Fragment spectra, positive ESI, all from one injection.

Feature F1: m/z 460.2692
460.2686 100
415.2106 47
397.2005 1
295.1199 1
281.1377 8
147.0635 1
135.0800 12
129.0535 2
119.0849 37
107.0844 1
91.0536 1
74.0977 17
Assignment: Mass differences fit C2H7N to 415.2106. Tentative composition C26H38NO6+. Eluted at 35 s.

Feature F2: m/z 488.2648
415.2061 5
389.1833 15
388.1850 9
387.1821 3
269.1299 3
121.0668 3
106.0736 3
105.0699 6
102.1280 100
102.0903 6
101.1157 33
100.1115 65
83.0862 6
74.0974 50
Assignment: Low-mass fragments fit 102.1280 C6H16N+, 100.1115 C6H14N+, 83.0862 C6H11+. Eluted at 35 s.

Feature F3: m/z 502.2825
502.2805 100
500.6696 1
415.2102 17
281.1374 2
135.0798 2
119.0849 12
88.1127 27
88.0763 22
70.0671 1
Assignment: Low-mass fragments fit 119.0849 C9H11+, 88.1127 C5H14N+, 88.0763 C4H10NO+. Candidate ion formulas, none certain: C28H40NO7+, score 0.16. Eluted at 37 s.

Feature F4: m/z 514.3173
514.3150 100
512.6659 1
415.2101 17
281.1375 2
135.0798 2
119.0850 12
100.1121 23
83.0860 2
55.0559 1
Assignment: Low-mass fragments fit 119.0850 C9H11+, 100.1121 C6H14N+, 83.0860 C6H11+. Candidate ion formulas, none certain: C30H44NO6+, score 0.32. Eluted at 38 s.

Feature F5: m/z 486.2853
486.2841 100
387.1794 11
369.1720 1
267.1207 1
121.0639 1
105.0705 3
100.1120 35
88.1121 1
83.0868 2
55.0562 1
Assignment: Low-mass fragments fit 105.0705 C8H9+, 100.1120 C6H14N+. Candidate ion formulas, none certain: C28H40NO6+, score 0.52. Eluted at 40 s.

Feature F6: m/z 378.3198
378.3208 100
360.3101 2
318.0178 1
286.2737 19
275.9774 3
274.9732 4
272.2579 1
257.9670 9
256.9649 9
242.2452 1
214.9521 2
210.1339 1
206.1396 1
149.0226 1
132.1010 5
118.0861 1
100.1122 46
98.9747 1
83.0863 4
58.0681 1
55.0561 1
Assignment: Tentative composition C20H44NO5+. Eluted at 45 s.
Ranked candidates for C20H43NO5 [M+H]+: CCCCCCCCCCCCN(CCO)CC(O)COCC(O)CO (in silico) (0.08); CCCCCCCCCCCCN(CCOCC(O)CO)CC(O)CO (in silico) (0.07); other (0.85)

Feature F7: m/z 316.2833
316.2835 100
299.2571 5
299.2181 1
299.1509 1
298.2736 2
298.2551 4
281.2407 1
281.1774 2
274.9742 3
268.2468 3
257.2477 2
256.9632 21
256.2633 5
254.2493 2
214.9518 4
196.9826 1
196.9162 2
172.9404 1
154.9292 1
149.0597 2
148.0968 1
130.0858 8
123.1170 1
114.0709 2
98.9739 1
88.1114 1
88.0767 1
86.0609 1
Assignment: Mass differences fit NH3 to 299.2571. Tentative composition C18H38NO3+. The call may need more than this one scan. Eluted at 47 s.

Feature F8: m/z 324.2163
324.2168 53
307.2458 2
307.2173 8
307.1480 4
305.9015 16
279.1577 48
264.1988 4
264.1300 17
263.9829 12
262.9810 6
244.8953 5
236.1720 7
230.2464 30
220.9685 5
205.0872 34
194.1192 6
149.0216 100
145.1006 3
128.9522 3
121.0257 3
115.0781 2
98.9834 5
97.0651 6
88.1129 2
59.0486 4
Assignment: Mass differences fit C2H7N to 279.1577. Tentative composition C18H30NO4+. The call may need more than this one scan. Much of the strong signal is not assigned to this ion. Eluted at 52 s.

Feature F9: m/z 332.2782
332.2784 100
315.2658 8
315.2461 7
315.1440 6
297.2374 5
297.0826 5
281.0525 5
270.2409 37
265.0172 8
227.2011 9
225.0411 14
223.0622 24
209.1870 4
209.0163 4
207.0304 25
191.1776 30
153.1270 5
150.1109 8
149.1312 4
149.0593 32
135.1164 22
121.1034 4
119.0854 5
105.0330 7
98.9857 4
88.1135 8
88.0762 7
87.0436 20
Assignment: Reads as siloxane background ion. Eluted at 53 s.

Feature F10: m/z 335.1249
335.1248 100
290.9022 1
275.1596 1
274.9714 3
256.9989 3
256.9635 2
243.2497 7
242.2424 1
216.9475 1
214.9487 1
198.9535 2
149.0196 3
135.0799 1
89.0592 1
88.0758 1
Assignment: Tentative composition C19H20NaO4+. This ion alone may not settle the call. Eluted at 54 s.

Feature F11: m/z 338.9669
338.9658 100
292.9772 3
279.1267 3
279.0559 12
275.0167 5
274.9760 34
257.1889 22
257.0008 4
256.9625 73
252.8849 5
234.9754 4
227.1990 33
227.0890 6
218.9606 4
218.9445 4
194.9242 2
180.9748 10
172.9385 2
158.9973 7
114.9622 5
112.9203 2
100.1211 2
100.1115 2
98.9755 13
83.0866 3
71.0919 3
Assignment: Reads as inorganic or metal-containing ion. Eluted at 55 s.

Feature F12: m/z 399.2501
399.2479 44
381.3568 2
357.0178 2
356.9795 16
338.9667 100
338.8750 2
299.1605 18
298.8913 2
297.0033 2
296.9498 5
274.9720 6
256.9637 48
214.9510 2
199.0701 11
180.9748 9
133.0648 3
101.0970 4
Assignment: Tentative composition C18H40O7P+. Much of the strong signal is not assigned to this ion. Eluted at 56 s.

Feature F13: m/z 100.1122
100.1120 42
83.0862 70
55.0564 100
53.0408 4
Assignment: Mass differences fit NH3 to 83.0862. Ion formula C6H14N+; adduct and structure open. Eluted at 56 s.

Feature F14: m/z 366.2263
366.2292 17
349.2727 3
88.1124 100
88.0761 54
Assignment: Low-mass fragments fit 88.1124 C5H14N+, 88.0761 C4H10NO+. Candidate ion formulas, none certain: C20H32NO5+, score 0.57. Eluted at 58 s.

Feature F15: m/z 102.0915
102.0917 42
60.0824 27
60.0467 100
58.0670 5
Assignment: Tentative composition C5H12NO+. Much of the strong signal is not assigned to this ion. Eluted at 59 s.

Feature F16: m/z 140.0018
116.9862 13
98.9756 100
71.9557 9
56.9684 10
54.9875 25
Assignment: Reads as inorganic or metal-containing ion. Eluted at 59 s.

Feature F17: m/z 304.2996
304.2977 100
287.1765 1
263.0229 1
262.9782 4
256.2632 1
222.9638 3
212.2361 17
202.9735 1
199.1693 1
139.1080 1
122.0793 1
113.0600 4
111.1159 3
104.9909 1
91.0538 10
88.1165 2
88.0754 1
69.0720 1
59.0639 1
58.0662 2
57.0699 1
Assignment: Benzododecinium, CCCCCCCCCCCC[N+](C)(C)Cc1ccccc1 or a close isomer (C21H38N, [M]+). A better scan would help confirm this. Eluted at 63 s.
Ranked candidates for C21H38N [M]+: Benzododecinium, CCCCCCCCCCCC[N+](C)(C)Cc1ccccc1 (0.90); other (0.10)

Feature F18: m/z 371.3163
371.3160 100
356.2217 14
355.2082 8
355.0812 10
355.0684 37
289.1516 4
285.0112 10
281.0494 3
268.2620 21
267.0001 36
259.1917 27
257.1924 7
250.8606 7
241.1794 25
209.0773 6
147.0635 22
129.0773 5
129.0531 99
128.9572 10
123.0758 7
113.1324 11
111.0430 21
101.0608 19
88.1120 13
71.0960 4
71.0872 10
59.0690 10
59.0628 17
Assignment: Likely formula C22H42O4 ([M+H]+, ion C22H43O4+). Eluted at 66 s.

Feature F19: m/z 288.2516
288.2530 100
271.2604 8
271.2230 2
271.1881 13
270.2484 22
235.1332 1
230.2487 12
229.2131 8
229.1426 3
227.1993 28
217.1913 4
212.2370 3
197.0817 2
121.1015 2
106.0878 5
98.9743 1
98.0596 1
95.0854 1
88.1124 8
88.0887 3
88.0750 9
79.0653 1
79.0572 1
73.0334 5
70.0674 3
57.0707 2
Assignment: Ion formula C16H34NO3+; adduct and structure open. A better scan would help confirm this. Eluted at 75 s.

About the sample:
Preparation in this study: Serum lipid extraction.
Sample: material: lipid standards; method: LC-QTOF positive mode; run type: standard
Study: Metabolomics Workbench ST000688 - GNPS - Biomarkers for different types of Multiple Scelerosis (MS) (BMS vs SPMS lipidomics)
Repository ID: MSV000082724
